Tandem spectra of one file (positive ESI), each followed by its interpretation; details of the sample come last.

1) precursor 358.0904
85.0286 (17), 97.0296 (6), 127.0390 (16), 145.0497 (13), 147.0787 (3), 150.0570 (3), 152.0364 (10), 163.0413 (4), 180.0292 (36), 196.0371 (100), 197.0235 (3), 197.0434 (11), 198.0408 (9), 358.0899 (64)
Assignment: Mass differences fit C6H10O5 to 196.0371. Low-mass fragments fit 127.0390 C6H7O3+, 85.0286 C4H5O2+. RT = 0.5 min

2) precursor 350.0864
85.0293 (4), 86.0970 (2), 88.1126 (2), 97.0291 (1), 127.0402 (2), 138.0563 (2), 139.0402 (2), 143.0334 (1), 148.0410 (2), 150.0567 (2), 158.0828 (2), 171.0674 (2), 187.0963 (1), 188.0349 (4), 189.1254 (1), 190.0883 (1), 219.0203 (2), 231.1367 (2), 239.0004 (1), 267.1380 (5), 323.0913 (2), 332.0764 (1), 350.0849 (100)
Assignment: Composition C14H17NNaO8+; not identified further. Another ion of the same compound would help confirm this. RT = 0.5 min

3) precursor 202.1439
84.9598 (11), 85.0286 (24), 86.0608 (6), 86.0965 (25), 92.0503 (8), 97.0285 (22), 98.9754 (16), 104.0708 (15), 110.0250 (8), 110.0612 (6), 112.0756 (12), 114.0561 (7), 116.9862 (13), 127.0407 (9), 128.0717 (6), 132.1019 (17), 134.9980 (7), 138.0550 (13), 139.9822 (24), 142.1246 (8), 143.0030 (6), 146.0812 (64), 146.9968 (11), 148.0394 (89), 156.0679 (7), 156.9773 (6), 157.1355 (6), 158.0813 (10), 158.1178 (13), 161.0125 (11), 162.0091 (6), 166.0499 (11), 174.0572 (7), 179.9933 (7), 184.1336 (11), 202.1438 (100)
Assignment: Composition C10H20NO3+; not identified further. (p = 0.99). RT = 0.6 min.
Annotated peaks: 85.0286: C4H5O2+; 86.0608: C4H8NO+; 86.0965: C5H12N+; 92.0503: C6H6N+; 97.0285: C5H5O2+; 104.0708: C4H10NO2+ loss of C6H10O; 112.0756: C6H10NO+ loss of C4H10O2; 132.1019: C6H14NO2+ loss of C4H6O; 146.0812: C6H12NO3+ loss of C4H8; 158.0813: C7H12NO3+ loss of C3H8; 158.1178: C8H16NO2+ loss of C2H4O; 184.1336: C10H18NO2+ loss of H2O; 202.1438: precursor

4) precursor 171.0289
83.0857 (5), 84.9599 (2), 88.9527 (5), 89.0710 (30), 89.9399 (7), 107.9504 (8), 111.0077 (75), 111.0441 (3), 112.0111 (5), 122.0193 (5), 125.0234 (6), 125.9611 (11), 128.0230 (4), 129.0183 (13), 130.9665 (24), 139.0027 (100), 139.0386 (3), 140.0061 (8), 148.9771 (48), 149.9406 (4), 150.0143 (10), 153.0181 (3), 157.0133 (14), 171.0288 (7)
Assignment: C7H7O5+; most likely C7H6O5 as [M+H]+. No structure assigned. (p = 0.83). RT = 0.6 min.
Ranked candidates for C7H6O5 [M+H]+: methyl 2-(2,5-dioxofuran-3-yl)acetate, COC(=O)CC1=CC(=O)OC1=O, p=35%; not listed, p=65%
Annotated peaks: 111.0077: C5H3O3+ loss of C2H4O2; 125.0234: C6H5O3+ loss of CH2O2; 129.0183: C5H5O4+ loss of C2H2O; 157.0133: C6H5O5+ loss of CH2; 171.0288: precursor

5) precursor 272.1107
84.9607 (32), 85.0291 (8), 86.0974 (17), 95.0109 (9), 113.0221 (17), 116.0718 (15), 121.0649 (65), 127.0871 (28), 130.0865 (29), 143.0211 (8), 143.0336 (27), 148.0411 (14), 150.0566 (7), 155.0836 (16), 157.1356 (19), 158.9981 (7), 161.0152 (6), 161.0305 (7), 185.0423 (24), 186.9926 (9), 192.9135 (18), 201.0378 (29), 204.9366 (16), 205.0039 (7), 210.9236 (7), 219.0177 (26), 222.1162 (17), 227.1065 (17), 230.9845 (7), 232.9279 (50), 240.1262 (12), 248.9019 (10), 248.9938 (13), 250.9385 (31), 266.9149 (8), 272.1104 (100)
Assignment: Best ion formula, uncertain: C10H19NNaO6+. Another ion of the same compound would help confirm this. RT = 0.6 min

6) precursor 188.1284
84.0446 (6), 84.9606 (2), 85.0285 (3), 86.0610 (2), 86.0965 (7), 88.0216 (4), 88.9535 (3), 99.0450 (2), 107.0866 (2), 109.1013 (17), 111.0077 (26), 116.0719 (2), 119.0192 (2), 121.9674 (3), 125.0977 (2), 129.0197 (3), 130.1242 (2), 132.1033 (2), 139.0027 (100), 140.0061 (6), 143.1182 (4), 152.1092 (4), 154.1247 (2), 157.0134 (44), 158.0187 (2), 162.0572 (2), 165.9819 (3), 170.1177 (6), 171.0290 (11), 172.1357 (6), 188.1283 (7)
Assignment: Best ion formula, uncertain: C9H18NO3+. May be an in-source fragment. Some main peaks are unassigned, so the spectrum may be mixed. RT = 0.6 min

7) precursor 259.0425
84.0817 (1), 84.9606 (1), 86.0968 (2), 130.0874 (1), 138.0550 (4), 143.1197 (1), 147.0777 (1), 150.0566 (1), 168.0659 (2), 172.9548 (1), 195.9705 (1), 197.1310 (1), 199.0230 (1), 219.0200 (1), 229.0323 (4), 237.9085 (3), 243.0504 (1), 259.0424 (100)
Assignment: Mass differences fit CH2O to 229.0323. Low-mass fragments fit 138.0550 C7H8NO2+. RT = 0.6 min

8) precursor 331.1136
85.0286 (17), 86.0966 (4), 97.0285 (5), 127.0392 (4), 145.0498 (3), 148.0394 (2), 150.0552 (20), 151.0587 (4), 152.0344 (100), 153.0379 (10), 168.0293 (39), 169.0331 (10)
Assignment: C13H19N2O8+; most likely C13H15NO8 as [M+NH4]+. No structure assigned. (p = 0.71). RT = 0.6 min.
Annotated peaks: 85.0286: C4H5O2+; 86.0966: C5H12N+; 97.0285: C5H5O2+; 150.0552: C8H8NO2+; 152.0344: C7H6NO3+; 168.0293: C7H6NO4+

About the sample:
Species: Zea mays
Instrument: Q-Exactive
Preparation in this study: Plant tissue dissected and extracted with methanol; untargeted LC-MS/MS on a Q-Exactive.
Material: corn plant tissue
Treatment: untreated control
Extract: methanol
Project: Corn-Bacillus Interaction V
MassIVE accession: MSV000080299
